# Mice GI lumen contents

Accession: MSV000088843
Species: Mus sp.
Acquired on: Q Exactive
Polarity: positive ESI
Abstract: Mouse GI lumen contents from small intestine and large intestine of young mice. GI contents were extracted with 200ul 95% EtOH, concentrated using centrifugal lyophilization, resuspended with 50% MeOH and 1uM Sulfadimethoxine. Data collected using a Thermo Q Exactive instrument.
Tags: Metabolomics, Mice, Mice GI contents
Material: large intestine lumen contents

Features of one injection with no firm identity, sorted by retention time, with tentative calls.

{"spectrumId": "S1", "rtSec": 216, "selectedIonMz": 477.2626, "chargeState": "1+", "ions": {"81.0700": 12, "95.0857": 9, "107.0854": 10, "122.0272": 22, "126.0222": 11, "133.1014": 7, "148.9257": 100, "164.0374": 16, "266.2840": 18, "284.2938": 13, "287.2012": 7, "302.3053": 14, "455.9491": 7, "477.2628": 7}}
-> Low-mass fragments fit 133.1014 C10H13+, 107.0854 C8H11+, 95.0857 C7H11+, 81.0700 C6H9+.

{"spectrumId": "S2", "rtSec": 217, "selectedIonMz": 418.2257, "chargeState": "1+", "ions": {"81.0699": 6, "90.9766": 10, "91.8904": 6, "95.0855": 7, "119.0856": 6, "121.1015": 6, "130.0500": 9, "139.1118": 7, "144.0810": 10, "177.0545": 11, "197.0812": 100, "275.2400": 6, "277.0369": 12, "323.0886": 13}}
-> Formula candidates: C20H36NO6S+, score 0.36. Low-mass fragments fit 144.0810 C10H10N+, 139.1118 C9H15O+, 130.0500 C5H8NO3+, 121.1015 C9H13+, 119.0856 C9H11+, 95.0855 C7H11+, 81.0699 C6H9+.

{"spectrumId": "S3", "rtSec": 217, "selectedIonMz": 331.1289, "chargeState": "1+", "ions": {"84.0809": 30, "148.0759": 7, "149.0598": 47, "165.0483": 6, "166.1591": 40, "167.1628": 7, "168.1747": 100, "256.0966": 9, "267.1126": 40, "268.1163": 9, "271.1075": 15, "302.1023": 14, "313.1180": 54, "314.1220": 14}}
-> Losses from the precursor: H2O to 313.1180, C2H4O2 to 271.1075, CH2O2 + H2O to 267.1126. Low-mass fragments fit 84.0809 C5H10N+. Commonly read as 84.0809 (lysine or pipecolate immonium), though other structures fit.

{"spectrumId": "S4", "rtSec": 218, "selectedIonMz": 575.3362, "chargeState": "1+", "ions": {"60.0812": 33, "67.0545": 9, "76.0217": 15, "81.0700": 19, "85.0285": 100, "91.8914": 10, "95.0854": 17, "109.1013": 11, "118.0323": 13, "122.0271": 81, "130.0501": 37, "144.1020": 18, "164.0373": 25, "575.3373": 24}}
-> Formula candidates: C28H51N2O8S+, score 0.09. Low-mass fragments fit 144.1020 C7H14NO2+, 130.0501 C5H8NO3+, 109.1013 C8H13+, 95.0854 C7H11+, 85.0285 C4H5O2+, 81.0700 C6H9+, 67.0545 C5H7+, 60.0812 C3H10N+. Commonly read as 85.0285 (the acylcarnitine marker), though other structures fit.

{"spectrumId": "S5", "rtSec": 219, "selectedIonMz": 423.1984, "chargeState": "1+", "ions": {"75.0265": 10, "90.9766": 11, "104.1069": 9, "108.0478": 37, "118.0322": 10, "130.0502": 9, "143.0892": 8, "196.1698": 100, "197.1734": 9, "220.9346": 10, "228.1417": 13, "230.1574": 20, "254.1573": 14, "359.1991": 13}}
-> Tentative composition C20H32NaO8+. This ion alone may not settle the call. Much of the strong signal is not assigned to this ion.

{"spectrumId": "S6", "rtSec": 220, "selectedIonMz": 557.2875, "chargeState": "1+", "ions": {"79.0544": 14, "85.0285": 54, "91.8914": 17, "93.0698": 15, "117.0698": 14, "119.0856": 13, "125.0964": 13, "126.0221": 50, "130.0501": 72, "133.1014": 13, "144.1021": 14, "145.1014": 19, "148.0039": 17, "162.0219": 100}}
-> Low-mass fragments fit 145.1014 C11H13+, 144.1021 C7H14NO2+, 133.1014 C10H13+, 130.0501 C5H8NO3+, 125.0964 C8H13O+, 119.0856 C9H11+, 117.0698 C9H9+, 93.0698 C7H9+, 85.0285 C4H5O2+, 79.0544 C6H7+.

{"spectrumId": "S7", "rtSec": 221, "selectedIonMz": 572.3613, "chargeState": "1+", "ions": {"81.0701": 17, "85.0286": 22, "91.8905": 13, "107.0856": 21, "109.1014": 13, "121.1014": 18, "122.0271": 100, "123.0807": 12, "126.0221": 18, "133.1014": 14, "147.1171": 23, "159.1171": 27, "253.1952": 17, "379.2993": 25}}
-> Formula candidates: C30H54NO7S+, score 0.19. Low-mass fragments fit 159.1171 C12H15+, 147.1171 C11H15+, 133.1014 C10H13+, 123.0807 C8H11O+, 121.1014 C9H13+, 109.1014 C8H13+, 107.0856 C8H11+, 85.0286 C4H5O2+, 81.0701 C6H9+.

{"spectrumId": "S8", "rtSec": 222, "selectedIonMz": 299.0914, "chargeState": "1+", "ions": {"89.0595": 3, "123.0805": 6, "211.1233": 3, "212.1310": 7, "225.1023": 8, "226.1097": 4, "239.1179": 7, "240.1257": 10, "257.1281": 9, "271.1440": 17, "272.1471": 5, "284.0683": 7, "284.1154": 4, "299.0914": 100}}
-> Tentative composition C17H15O5+. This spectrum alone may not be enough to confirm it.

{"spectrumId": "S9", "rtSec": 222, "selectedIonMz": 315.1340, "chargeState": "1+", "ions": {"85.0284": [5, "C4H5O2+"], "148.0756": [4, "C9H10NO+ loss of C8H9NO3"], "149.0598": [5, "C9H9O2+ loss of C8H10N2O2"], "161.0711": [5, "C9H9N2O+ loss of C8H10O3"], "227.1177": [16, "C14H15N2O+ loss of C3H4O3"], "243.1128": [19, "C14H15N2O2+ loss of C3H4O2"], "255.1127": [24, "C15H15N2O2+ loss of C2H4O2"], "256.1156": 5, "269.1285": [10, "C16H17N2O2+ loss of CH2O2"], "271.1442": [4, "C16H19N2O2+ loss of CO2"], "287.1390": [22, "C16H19N2O3+ loss of CO"], "297.1230": [10, "C17H17N2O3+ loss of H2O"], "299.1388": 94, "315.1337": [100, "precursor"]}}
-> The ion is C17H19N2O4+.

{"spectrumId": "S10", "rtSec": 224, "selectedIonMz": 442.3161, "chargeState": "1+", "ions": {"107.0855": 4, "145.1013": [4, "C11H13+"], "147.1170": [4, "C11H15+"], "155.0702": [5, "C8H11O3+"], "159.1167": [6, "C12H15+"], "171.1167": [5, "C13H15+"], "199.1483": [4, "C15H19+"], "213.1638": [8, "C16H21+"], "261.1483": 8, "325.2523": 4, "371.2578": [100, "C24H35O3+ loss of H9NO3"], "372.2611": 28, "389.2683": [27, "C24H37O4+ loss of 2 H2O + NH3"], "390.2718": 8}}
-> Tentatively alpha-Phocaecholic acid, CC(CC(O)C(=O)O)C1CCC2C3C(O)CC4CC(O)CCC4(C)C3CC(O)C12C or a related isomer (C24H40O6, [M+NH4]+).
Possible structures for C24H40O6 [M+NH4]+ (probability): alpha-Phocaecholic acid, CC(CC(O)C(=O)O)C1CCC2C3C(O)CC4CC(O)CCC4(C)C3CC(O)C12C, p=30%; CC(CC(O)C(=O)O)C1CC(O)C2C3C(O)CC4CC(O)CCC4(C)C3CCC12C, p=11%; 1b,3a,7b-Trihydroxy-5b-cholanoic acid, CC12CCC3C(C(O)CC4CC(O)CC(O)C43C)C1CCC2C(O)CCCC(=O)O, p=8%; CC(CCC(=O)O)C1CCC2C3C(O)CC4CC(O)CCC4(CO)C3CC(O)C12C, p=4%; CC(CCC(=O)O)C1(O)CCC2C3C(O)CC4CC(O)CCC4(C)C3CC(O)C21C, p=3%; not listed, p=44%

{"spectrumId": "S11", "rtSec": 227, "selectedIonMz": 400.1789, "chargeState": "1+", "ions": {"57.0703": [5, "C4H9+"], "84.0444": [13, "C4H6NO+"], "85.0286": [8, "C4H5O2+"], "86.0965": [7, "C5H12N+"], "91.8913": 10, "95.0856": [5, "C7H11+"], "122.0272": [8, "C3H8NO2S+"], "130.0501": [100, "C5H8NO3+"], "161.1330": [6, "C12H17+"], "162.0217": [5, "C5H8NO3S+"], "164.0378": [7, "C5H10NO3S+"], "252.9938": 4, "253.1256": [6, "C14H21O2S+ loss of C5H9NO4"], "269.0821": 4}}
-> Tentative composition C19H30NO6S+.

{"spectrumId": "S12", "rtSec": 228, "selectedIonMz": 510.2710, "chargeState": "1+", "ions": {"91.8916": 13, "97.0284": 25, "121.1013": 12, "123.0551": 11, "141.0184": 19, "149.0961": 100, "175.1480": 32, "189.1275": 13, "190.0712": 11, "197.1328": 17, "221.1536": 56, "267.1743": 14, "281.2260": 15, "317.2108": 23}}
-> Formula candidates: C27H36N5O5+, score 0.17. Low-mass fragments fit 149.0961 C10H13O+, 141.0184 C6H5O4+, 123.0551 C6H7N2O+, 121.1013 C9H13+, 97.0284 C5H5O2+.

{"spectrumId": "S13", "rtSec": 228, "selectedIonMz": 571.3044, "chargeState": "1+", "ions": {"58.0655": [22, "C3H8N+"], "59.0734": 53, "60.0812": [20, "C3H10N+"], "81.0699": [11, "C6H9+"], "85.0285": [100, "C4H5O2+"], "105.0698": [12, "C8H9+"], "133.1013": [13, "C10H13+"], "144.1020": [98, "C7H14NO2+"], "197.0810": [52, "C10H13O4+"], "203.1155": 21, "243.1464": 54, "392.2793": [37, "C23H38NO4+ loss of C5H9NO4S"], "393.2852": 15, "394.2943": [17, "C23H40NO4+ loss of C5H7NO4S"]}}
-> Tentative composition C28H47N2O8S+.

{"spectrumId": "S14", "rtSec": 230, "selectedIonMz": 408.3108, "chargeState": "1+", "ions": {"81.0700": [7, "C6H9+"], "90.9766": 13, "95.0854": [10, "C7H11+"], "123.1169": [8, "C9H15+"], "130.0500": 15, "159.1167": [9, "C12H15+"], "161.1325": [8, "C12H17+"], "175.9307": 6, "241.1942": 7, "322.0015": 6, "355.2630": [100, "C24H35O2+ loss of 2 H2O + NH3"], "356.2665": 35, "373.2742": [36, "C24H37O3+ loss of H2O + NH3"], "374.6588": 6}}
-> Tentatively 7alpha-hydroxy-3-oxo-5beta-cholan-24-oate, CC(CCC(=O)O)C1CCC2C3C(O)CC4CC(=O)CCC4(C)C3CCC12C or a related isomer (C24H38O4, [M+NH4]+). Likely class: Steroids and steroid derivatives.
Possible structures for C24H38O4 [M+NH4]+ (probability): 7alpha-hydroxy-3-oxo-5beta-cholan-24-oate, CC(CCC(=O)O)C1CCC2C3C(O)CC4CC(=O)CCC4(C)C3CCC12C, p=34%; Apocholic acid, CC(CCC(=O)O)C1CCC2=C3CCC4CC(O)CCC4(C)C3CC(O)C21C, p=31%; 3beta,6beta-Dihydroxychol-4-en-24-oic Acid, CC(CCC(=O)O)C1CCC2C3CC(O)C4=CC(O)CCC4(C)C3CCC12C, p=8%; not listed, p=27%

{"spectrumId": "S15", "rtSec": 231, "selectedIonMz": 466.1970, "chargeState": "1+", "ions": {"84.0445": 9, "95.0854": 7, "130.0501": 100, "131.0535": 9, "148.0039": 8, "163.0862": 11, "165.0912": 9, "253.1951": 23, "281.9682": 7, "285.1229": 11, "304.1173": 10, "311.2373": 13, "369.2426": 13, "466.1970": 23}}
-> Low-mass fragments fit 130.0501 C5H8NO3+, 95.0854 C7H11+, 84.0445 C4H6NO+.
